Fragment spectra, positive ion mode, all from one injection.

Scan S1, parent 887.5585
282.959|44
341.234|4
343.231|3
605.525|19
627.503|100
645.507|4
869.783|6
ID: C45H85NaO13P+; most likely C45H85O13P as [M+Na]+. No structure assigned. Class: Glycerophospholipids. This scan alone may not settle the call. Confidence 0.90. It comes off at 3800 s.

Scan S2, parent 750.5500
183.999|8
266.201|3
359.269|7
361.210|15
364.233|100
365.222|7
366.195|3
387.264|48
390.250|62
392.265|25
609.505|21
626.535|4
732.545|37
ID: Precursor loses H2O to 732.545. Ranked ion formulas (unconfirmed): C43H76NO9+, score 0.25. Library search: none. It comes off at 3802 s.

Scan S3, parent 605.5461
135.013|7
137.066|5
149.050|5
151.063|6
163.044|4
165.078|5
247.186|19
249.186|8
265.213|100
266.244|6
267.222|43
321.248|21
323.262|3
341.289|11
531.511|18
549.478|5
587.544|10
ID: Ion formula probably C39H73O4+. It comes off at 3812 s.

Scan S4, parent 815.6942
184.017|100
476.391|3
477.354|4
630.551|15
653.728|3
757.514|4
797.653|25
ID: A weak lead: SM 42:1;O2, C47H95N2O6P, [M+H]+. This scan alone may not settle the call. Confidence 0.60. It comes off at 3813 s.

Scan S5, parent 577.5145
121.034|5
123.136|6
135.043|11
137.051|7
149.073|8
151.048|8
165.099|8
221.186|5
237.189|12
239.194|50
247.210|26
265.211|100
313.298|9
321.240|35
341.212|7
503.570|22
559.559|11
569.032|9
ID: Ion formula probably C37H69O4+. This scan alone may not settle the call. It comes off at 3817 s.

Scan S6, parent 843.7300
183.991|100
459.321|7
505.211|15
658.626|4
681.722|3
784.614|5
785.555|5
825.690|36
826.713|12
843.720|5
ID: A weak lead: SM 44:1;O2, C49H99N2O6P, [M+H]+. This scan alone may not settle the call. Confidence 0.66. It comes off at 3832 s.

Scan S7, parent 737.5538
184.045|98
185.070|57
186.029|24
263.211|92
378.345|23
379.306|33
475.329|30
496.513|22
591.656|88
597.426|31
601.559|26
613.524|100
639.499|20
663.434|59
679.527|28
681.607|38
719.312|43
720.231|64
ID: A weak lead: SM 37:5;O2, C42H77N2O6P, [M+H]+. This scan alone may not settle the call. Confidence 0.69. It comes off at 3842 s.

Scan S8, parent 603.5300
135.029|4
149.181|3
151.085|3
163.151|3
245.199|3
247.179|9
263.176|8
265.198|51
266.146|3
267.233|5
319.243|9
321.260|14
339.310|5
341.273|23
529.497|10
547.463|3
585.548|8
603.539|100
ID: The ion is C39H71O4+. This scan alone may not settle the call. It comes off at 3844 s.

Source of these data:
Organism: Homo sapiens
MS platform: LTQ Orbitrap Velos
Preparation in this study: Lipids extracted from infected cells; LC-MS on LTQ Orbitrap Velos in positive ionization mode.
Material: cells
Strain: 2B4
Method: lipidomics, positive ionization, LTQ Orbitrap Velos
Time: 72 h post-infection
Treatment: icSARS-CoV delta ORF6 mutant infection
Dose: MOI 5
Study: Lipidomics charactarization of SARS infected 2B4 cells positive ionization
